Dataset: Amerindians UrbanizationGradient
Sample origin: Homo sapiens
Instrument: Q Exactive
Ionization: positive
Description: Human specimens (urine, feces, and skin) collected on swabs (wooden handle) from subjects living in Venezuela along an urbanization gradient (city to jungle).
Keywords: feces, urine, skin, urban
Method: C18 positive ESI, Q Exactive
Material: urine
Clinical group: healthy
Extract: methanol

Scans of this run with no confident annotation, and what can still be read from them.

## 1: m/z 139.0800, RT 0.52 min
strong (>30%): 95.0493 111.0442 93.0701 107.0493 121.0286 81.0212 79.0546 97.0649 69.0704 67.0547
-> Formula: undetermined. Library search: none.

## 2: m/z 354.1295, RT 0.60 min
strong (>30%): 136.0759 [C8H10NO+] 182.0814 [C9H12NO3+] 165.0549 [C9H9O3+]
medium (5-30%): 290.1135 [C14H16N3O4+ (loss of CH2O2 + H2O)] 145.0609 [C5H9N2O3+] 127.0504 [C5H7N2O2+] 173.0560 [C6H9N2O4+] 120.0810 [C8H10N+] 193.0975 [C10H13N2O2+] 70.0292 [C3H4NO+]
-> [M+H]+ of C15H19N3O7; a weak lead is Asp-Gly-Tyr, NC(CC(=O)O)C(=O)NCC(=O)NC(Cc1ccc(O)cc1)C(=O)O or something close to it.
Ranked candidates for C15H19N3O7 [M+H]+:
  Asp-Gly-Tyr, NC(CC(=O)O)C(=O)NCC(=O)NC(Cc1ccc(O)cc1)C(=O)O, p=60%
  Gly-Asp-Tyr, NCC(=O)NC(CC(=O)O)C(=O)NC(Cc1ccc(O)cc1)C(=O)O, p=4%
  something else, p=36%

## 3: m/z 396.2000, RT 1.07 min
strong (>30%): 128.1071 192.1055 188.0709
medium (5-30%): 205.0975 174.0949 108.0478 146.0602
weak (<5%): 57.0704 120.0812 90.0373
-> Low-mass fragments fit 128.1071 C7H14NO+. Candidate ion formulas, none certain: C24H30NO2S+ 0.39. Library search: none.

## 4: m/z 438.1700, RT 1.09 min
strong (>30%): 188.0708 [C11H10NO2+]
medium (5-30%): 205.0974 [C11H13N2O2+] 146.0602 [C9H8NO+] 189.0742
-> C20H28N3O6S+; most likely C20H27N3O6S as [M+H]+. No structure assigned. Class: Carboxylic acids and derivatives.

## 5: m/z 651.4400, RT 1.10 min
strong (>30%): 188.0711 [C11H10NO2+] 205.0975 [C11H13N2O2+] 146.0600 [C9H8NO+]
medium (5-30%): 245.0324 189.0738 261.0534 320.0412 309.1420 95.0436 105.0354
-> Ion formula probably C39H59N2O6+.

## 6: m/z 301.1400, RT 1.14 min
strong (>30%): 136.0619 137.0593 [C8H9O2+] 85.0286 [C4H5O2+] 172.0970 [C8H14NO3+] 130.0500 [C5H8NO3+] 84.0446 [C4H6NO+] 129.0659 [C5H9N2O2+] 127.0755 [C7H11O2+] 109.0649 [C7H9O+] 154.0865 [C8H12NO2+]
-> C13H21N2O6+; most likely C13H20N2O6 as [M+H]+. No structure assigned. Class: Carboxylic acids and derivatives.

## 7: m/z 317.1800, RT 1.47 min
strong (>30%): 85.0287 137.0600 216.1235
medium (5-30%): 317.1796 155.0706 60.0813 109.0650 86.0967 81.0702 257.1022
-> A weak lead: CAR 8:2;O2, C15H25NO6, [M+H]+. What was isolated is the M+1 isotope of that ion.

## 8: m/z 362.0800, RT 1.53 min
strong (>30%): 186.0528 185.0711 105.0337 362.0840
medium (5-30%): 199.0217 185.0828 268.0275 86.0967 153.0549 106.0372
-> Low-mass fragments fit 153.0549 C8H9O3+, 86.0967 C5H12N+. Candidate ion formulas, none certain: C16H16N3O5S+ 0.08. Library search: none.

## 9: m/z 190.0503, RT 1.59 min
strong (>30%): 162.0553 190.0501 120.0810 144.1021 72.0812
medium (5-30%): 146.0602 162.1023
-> C10H8NO3+; most likely C10H7NO3 as [M+H]+. No structure assigned.

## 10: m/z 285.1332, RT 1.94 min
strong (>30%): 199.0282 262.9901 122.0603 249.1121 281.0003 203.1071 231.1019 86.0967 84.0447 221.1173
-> Precursor loses 2 H2O to 249.1121, 3 H2O to 231.1019, CH2O2 + H2O to 221.1173. Low-mass fragments fit 122.0603 C7H8NO+, 86.0967 C5H12N+, 84.0447 C4H6NO+. Formula: undetermined. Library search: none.

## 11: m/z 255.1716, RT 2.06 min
strong (>30%): 129.1023 [C6H13N2O+] 81.0701 [C6H9+]
medium (5-30%): 255.1705 [precursor] 209.0964 105.0336 [C7H5O+] 84.0810 [C5H10N+] 237.1609 [C13H21N2O2+ (loss of H2O)] 109.0649 [C7H9O+]
-> C13H23N2O3+; most likely C13H22N2O3 as [M+H]+. No structure assigned.

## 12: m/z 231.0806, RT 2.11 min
strong (>30%): 231.0802 [precursor] 116.0166 [C4H6NOS+] 162.0222 [C5H8NO3S+ (loss of C4H7N)] 83.0858 [C6H11+] 128.0529 [C6H10NS+] 144.0116 [C5H6NO2S+ (loss of C4H9NO)] 86.0966 [C5H12N+] 175.0967
medium (5-30%): 111.0806 [C7H11O+] 157.0862 [C8H13O3+ (loss of CH2N2S)]
-> C9H15N2O3S+; most likely C9H14N2O3S as [M+H]+. No structure assigned.

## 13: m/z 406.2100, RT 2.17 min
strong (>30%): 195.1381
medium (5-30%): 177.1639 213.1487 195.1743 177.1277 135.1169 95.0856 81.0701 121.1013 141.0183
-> Low-mass fragments fit 135.1169 C10H15+, 121.1013 C9H13+, 95.0856 C7H11+, 81.0701 C6H9+. Formula: undetermined. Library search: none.

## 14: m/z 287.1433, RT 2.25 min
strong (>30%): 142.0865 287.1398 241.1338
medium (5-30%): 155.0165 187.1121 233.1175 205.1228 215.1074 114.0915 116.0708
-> Low-mass fragments fit 142.0865 C7H12NO2+, 116.0708 C5H10NO2+, 114.0915 C6H12NO+. Formula: undetermined. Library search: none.

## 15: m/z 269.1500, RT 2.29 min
strong (>30%): 130.0500 [C5H8NO3+] 123.0806 [C8H11O+] 247.0265 95.0857 [C7H11+] 147.0766 [C5H11N2O3+] 129.0659 [C5H9N2O2+] 84.0446 [C4H6NO+]
medium (5-30%): 151.0755 [C9H11O2+] 187.1120 140.1071 [C8H14NO+]
-> C13H21N2O4+; most likely C13H20N2O4 as [M+H]+. No structure assigned. Class: Carboxylic acids and derivatives.

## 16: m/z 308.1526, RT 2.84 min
strong (>30%): 123.1170 [C9H15+] 141.1275 [C9H17O+] 81.0702 [C6H9+]
medium (5-30%): 114.0664 67.0547 [C5H7+] 137.0599 [C8H9O2+] 130.0501 [C5H8NO3+] 59.0497 [C3H7O+] 85.0286 [C4H5O2+] 291.1257 [C13H23O5S+ (loss of NH3)]
-> C13H26NO5S+; most likely C13H25NO5S as [M+H]+. No structure assigned.

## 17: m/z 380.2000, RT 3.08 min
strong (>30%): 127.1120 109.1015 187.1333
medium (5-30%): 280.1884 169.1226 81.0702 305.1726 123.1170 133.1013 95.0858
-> Low-mass fragments fit 169.1226 C10H17O2+, 133.1013 C10H13+, 127.1120 C8H15O+, 123.1170 C9H15+, 109.1015 C8H13+, 95.0858 C7H11+, 81.0702 C6H9+. Candidate ion formulas, none certain: C19H30N3O3S+ 0.27. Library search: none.

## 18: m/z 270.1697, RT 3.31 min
strong (>30%): 116.0709 [C5H10NO2+] 98.0603 [C5H8NO+]
medium (5-30%): 81.0702 [C6H9+] 95.0857 [C7H11+] 93.0701 [C7H9+] 133.1015 [C10H13+] 79.0546 [C6H7+] 217.1231 [C14H17O2+ (loss of 2 H2O + NH3)] 121.1015 [C9H13+] 67.0547 [C5H7+]
-> C14H24NO4+; most likely C14H23NO4 as [M+H]+. No structure assigned.

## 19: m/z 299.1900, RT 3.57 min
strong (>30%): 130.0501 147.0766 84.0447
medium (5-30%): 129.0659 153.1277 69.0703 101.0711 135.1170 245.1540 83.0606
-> Low-mass fragments fit 153.1277 C10H17O+, 135.1170 C10H15+, 101.0711 C4H9N2O+, 84.0447 C4H6NO+, 83.0606 C4H7N2+, 69.0703 C5H9+. Formula: undetermined. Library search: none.

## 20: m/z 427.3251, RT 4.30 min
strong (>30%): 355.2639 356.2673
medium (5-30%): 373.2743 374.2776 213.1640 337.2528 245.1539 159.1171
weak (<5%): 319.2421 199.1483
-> [M+NH4]+ of C24H40O5; best candidate, uncertain: Muricholic acid, CC(CCC(=O)O)C1CCC2C3C(O)C(O)C4CC(O)CCC4(C)C3CCC12C. Class: Steroids and steroid derivatives. What was isolated is the M+1 isotope of that ion.

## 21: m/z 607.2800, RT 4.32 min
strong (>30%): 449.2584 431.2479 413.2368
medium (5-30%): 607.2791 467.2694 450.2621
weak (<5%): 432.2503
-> Precursor loses C6H8O6 to 431.2479. Candidate ion formulas, none certain: C28H47O12S+ 0.10. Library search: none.

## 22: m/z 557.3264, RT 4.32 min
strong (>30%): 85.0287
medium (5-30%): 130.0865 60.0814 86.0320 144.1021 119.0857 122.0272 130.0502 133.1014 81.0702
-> Low-mass fragments fit 144.1021 C7H14NO2+, 133.1014 C10H13+, 130.0865 C6H12NO2+, 130.0502 C5H8NO3+, 119.0857 C9H11+, 85.0287 C4H5O2+, 81.0702 C6H9+, 60.0814 C3H10N+. Candidate ion formulas, none certain: C28H49N2O7S+ 0.20. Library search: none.

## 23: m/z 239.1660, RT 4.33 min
strong (>30%): 193.1016 221.1542 [C14H21O2+ (loss of H2O)] 175.1485 [C13H19+ (loss of CH2O2 + H2O)] 95.0857 [C7H11+] 119.0856 [C9H11+] 203.1434 [C14H19O+ (loss of 2 H2O)] 81.0702 [C6H9+] 105.0701 [C8H9+] 89.0599 193.1592 [C13H21O+ (loss of CH2O2)]
-> Ion formula C14H23O3+; adduct and structure open.

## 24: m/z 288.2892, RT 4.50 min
strong (>30%): 288.2895 [precursor]
medium (5-30%): 106.0863 [C4H12NO2+] 88.0758 [C4H10NO+] 57.0704 [C4H9+] 71.0860 [C5H11+]
weak (<5%): 85.1014 [C6H13+] 217.1227 165.0911 95.0856 [C7H11+] 70.0656 [C4H8N+]
-> Ion formula probably C17H38NO2+.
Ranked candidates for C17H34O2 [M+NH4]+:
  FA 17:0, CCCCCCCCCCCCCCCCC(=O)O, p=30%
  Methyl hexadecanoate, CCCCCCCCCCCCCCCC(=O)OC, p=14%
  something else, p=56%

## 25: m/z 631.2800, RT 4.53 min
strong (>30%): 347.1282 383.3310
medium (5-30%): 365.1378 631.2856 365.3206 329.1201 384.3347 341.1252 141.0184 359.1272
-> Formula: undetermined. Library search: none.

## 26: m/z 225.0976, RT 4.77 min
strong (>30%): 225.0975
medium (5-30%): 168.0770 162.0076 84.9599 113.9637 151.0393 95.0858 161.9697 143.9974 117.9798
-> Low-mass fragments fit 168.0770 C7H10N3O2+. Formula: undetermined. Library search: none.

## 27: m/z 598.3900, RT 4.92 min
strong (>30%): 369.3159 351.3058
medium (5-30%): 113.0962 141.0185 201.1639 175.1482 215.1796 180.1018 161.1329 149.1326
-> Candidate ion formulas, none certain: C39H52NO4+ 0.62. Under C39H52NO4+: fragments: 369.3159 C26H41O+, 351.3058 C26H39+, 215.1796 C16H23+, 201.1639 C15H21+, 180.1018 C10H14NO2+, 175.1482 C13H19+, 161.1329 C12H17+, 149.1326 C11H17+, 141.0185 C6H5O4+, 113.0962 C7H13O+. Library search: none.

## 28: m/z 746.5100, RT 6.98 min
strong (>30%): 120.9662 59.0497 [C3H7O+] 164.0084 [C2H8NNaO4P+] 184.0734
medium (5-30%): 81.0701 [C6H9+] 57.0341 [C3H5O+] 95.0856 [C7H11+] 746.5048 [precursor] 83.0859 [C6H11+] 703.4677 [C39H69NaO7P+ (loss of C2H5N)]
-> Ion formula C41H74NNaO7P+; adduct and structure open. Class: Glycerophospholipids.

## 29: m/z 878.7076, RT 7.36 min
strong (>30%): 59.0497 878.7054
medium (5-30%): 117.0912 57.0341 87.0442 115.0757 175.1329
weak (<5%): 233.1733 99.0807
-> Low-mass fragments fit 117.0912 C6H13O2+, 115.0757 C6H11O2+, 87.0442 C4H7O2+, 59.0497 C3H7O+, 57.0341 C3H5O+. Formula: undetermined. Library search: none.

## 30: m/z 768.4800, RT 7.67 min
strong (>30%): 167.9801 124.9378
medium (5-30%): 185.9907 59.0498 [C3H7O+] 226.0220 120.9664 142.9484 164.0087 [C2H8NNaO4P+] 57.0341 [C3H5O+] 182.9798
-> A weak lead: PS 33:2, C39H72NO10P, [M+Na]+.

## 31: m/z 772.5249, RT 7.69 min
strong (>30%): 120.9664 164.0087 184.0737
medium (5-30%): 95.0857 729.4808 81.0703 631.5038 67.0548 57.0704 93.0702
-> Precursor loses C2H8NO4P to 631.5038. Low-mass fragments fit 95.0857 C7H11+, 93.0702 C7H9+, 81.0703 C6H9+, 67.0548 C5H7+, 57.0704 C4H9+. Formula: undetermined. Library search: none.

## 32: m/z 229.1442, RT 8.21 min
strong (>30%): 147.1172 [C11H15+ (loss of CH6O4)] 229.1429 [precursor] 185.1293 105.0336 [C7H5O+] 151.0394 126.0914 165.1274 [C11H17O+ (loss of CH2O2 + H2O)] 175.1122 [C12H15O+ (loss of 3 H2O)] 81.0704 [C6H9+] 123.1171 [C9H15+]
-> A weak lead: FA 12:2;O2, C12H20O4, [M+H]+.

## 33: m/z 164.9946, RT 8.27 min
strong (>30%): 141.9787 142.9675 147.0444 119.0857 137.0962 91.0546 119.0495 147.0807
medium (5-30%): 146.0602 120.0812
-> Formula: undetermined. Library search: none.

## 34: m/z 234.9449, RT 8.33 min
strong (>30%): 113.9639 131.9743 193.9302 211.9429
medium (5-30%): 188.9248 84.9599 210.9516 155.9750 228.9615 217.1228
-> Likely iron adduct ion: FeC6H8O4Cl+.
